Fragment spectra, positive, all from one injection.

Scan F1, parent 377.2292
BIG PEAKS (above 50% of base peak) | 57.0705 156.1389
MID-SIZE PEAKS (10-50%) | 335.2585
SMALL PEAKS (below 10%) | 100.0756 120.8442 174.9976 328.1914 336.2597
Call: Small ions: 156.1389 C9H18NO+, 100.0756 C5H10NO+, 57.0705 C4H9+. No confident formula. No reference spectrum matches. Observed at 8.1 min.

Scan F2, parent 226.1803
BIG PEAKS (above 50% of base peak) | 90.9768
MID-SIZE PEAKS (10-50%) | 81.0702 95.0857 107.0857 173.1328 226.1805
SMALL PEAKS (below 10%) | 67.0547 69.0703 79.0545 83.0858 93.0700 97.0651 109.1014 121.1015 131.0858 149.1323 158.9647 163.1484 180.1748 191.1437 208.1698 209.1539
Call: Composition C13H24NO2+; not identified further. Some main peaks are unassigned, so the spectrum may be mixed. Observed at 8.2 min.

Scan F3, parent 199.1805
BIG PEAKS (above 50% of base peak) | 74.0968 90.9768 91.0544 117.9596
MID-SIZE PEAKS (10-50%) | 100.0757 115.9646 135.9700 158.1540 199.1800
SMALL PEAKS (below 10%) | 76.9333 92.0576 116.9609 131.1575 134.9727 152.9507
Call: Tentative composition C11H23N2O+. Observed at 7.9 min.

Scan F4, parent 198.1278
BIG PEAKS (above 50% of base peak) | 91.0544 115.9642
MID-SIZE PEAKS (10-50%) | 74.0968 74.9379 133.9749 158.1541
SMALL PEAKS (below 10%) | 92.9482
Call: Composition C14H16N+; not identified further. Some main peaks are unassigned, so the spectrum may be mixed. Observed at 7.9 min.

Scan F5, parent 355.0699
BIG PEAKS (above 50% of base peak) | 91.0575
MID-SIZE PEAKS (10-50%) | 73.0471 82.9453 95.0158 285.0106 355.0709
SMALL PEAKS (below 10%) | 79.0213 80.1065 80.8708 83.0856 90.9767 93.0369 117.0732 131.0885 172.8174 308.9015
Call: Likely siloxane background ion. Observed at 8.3 min.

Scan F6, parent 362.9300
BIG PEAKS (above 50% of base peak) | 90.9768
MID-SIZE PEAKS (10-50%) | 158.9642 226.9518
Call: Probably not a sample metabolite as such: salt cluster ion, C2H9O10SNa6+. Observed at 8.4 min.

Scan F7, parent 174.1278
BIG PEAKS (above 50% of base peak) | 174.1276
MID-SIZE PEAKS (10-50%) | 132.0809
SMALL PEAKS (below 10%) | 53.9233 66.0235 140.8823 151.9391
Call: C12H16N+; most likely C12H15N as [M+H]+. No structure assigned. Observed at 8.1 min.

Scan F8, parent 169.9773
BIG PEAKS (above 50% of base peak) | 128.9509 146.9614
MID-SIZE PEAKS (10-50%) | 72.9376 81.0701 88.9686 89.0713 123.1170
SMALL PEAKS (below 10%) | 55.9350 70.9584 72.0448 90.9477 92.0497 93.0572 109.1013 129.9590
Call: Likely inorganic or metal-containing ion. Observed at 8.0 min.

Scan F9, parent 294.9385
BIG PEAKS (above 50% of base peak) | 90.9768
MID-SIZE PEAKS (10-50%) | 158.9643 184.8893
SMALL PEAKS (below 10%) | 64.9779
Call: Likely inorganic or metal-containing ion. Observed at 8.4 min.

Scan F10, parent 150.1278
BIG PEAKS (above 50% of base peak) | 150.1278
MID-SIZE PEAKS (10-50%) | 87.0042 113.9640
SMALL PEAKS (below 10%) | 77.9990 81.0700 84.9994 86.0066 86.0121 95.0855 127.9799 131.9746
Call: Tentative composition C10H16N+. Observed at 7.8 min.

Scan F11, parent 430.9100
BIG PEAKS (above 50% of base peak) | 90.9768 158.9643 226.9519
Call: Likely inorganic or metal-containing ion. Observed at 8.4 min.

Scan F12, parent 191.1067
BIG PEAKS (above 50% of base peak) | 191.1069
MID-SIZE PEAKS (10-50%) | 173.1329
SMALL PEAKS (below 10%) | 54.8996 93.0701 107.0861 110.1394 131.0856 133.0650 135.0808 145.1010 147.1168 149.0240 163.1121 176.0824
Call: C12H15O2+; most likely C12H14O2 as [M+H]+. No structure assigned. Observed at 8.2 min.
Candidates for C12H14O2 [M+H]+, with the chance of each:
Ligustilide, CCCC=C1OC(=O)C2=C1CCC=C2, p=0.32
CC1(C=CC=O)CCCc2ccoc21, p=0.05
3,8-dimethyl-4,7-dihydro-3H-cyclohepta[b]pyran-2-one, CC1=CC2=C(C=CC1)CC(C)C(=O)O2, p=0.04
other, p=0.59
Peaks:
93.0701 = C7H9+
107.0861 = C8H11+
131.0856 = C10H11+
133.0650 = C9H9O+
135.0808 = C9H11O+
145.1010 = C11H13+
147.1168 = C11H15+
163.1121 = C11H15O+
191.1069 = C12H15O2+ (precursor)

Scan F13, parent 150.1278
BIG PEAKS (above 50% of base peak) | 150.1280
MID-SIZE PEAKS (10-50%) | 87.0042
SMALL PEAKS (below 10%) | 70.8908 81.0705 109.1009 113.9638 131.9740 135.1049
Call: Tentative composition C10H16N+. Observed at 8.3 min.

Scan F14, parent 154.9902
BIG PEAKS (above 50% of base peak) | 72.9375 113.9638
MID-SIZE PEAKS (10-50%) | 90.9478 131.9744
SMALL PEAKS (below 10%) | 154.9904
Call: Likely inorganic or metal-containing ion. Observed at 8.0 min.

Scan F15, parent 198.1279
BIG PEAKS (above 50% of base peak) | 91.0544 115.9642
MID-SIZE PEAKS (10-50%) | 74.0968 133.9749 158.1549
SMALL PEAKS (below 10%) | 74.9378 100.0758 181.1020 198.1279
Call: Composition C14H16N+; not identified further. Some main peaks are unassigned, so the spectrum may be mixed. Observed at 8.4 min.

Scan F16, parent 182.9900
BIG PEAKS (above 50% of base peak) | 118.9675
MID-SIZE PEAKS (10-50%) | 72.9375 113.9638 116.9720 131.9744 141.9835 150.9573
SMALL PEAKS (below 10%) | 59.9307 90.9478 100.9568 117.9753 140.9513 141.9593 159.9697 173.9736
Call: Likely inorganic or metal-containing ion. Observed at 7.9 min.

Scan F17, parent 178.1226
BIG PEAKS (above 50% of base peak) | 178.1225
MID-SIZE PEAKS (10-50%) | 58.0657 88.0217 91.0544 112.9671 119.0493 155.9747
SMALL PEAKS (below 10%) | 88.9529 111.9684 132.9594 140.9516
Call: Composition C11H16NO+; not identified further. Observed at 8.2 min.

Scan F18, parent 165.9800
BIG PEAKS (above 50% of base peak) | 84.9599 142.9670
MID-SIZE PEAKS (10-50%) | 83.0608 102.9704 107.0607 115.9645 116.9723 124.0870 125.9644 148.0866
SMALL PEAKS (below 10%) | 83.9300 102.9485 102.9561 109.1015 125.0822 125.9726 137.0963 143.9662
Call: Likely inorganic or metal-containing ion. A better scan would help confirm this. Observed at 7.8 min.

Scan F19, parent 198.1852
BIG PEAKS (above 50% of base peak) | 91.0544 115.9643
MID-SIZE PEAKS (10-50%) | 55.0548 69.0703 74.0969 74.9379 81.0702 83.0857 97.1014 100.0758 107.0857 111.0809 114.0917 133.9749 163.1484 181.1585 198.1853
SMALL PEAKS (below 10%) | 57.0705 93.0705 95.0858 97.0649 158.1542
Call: Composition C12H24NO+; not identified further. Observed at 8.2 min.
Peaks:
55.0548 = C4H7+
57.0705 = C4H9+
69.0703 = C5H9+
74.0969 = C4H12N+
81.0702 = C6H9+
83.0857 = C6H11+
91.0544 = C7H7+
93.0705 = C7H9+
95.0858 = C7H11+
97.0649 = C6H9O+
97.1014 = C7H13+
100.0758 = C5H10NO+
107.0857 = C8H11+
111.0809 = C7H11O+
114.0917 = C6H12NO+
158.1542 = C9H20NO+
163.1484 = C12H19+
181.1585 = C12H21O+
198.1853 = C12H24NO+ (precursor)

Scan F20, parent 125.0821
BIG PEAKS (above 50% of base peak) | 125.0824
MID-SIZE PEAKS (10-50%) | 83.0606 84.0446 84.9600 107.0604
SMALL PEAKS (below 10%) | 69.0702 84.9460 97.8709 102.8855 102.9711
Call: Tentative composition C5H9N4+. Observed at 8.1 min.

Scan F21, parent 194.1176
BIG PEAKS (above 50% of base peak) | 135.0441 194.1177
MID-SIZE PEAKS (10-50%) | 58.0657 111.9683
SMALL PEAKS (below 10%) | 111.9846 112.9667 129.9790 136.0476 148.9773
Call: C11H16NO2+; most likely C11H16NO2 as [M]+. No structure assigned. Observed at 8.1 min.
Candidates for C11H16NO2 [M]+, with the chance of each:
(4-carboxyphenyl)methyl-trimethylazanium, C[N+](C)(C)Cc1ccc(C(=O)O)cc1, p=0.53
other, p=0.47
Peaks:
58.0657 = C3H8N+
135.0441 = C8H7O2+
194.1177 = C11H16NO2+ (precursor)

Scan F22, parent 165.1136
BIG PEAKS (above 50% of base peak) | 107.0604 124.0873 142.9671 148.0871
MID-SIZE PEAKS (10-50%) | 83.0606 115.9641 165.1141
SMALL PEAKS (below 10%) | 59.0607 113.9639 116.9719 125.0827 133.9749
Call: Tentative composition C8H13N4+. Observed at 8.4 min.
Peaks:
83.0606 = C4H7N2+
107.0604 = C6H7N2+
124.0873 = C6H10N3+
125.0827 = C5H9N4+
148.0871 = C8H10N3+
165.1141 = C8H13N4+ (precursor)

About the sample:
Species: Rattus norvegicus
Instrument: Q Exactive
Preparation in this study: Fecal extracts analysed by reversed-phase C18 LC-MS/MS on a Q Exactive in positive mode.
Sample: treatment: prebiotic diet; material: feces; setting: normal light-dark cycle
Dataset: ONR Primary - Rat - fecal
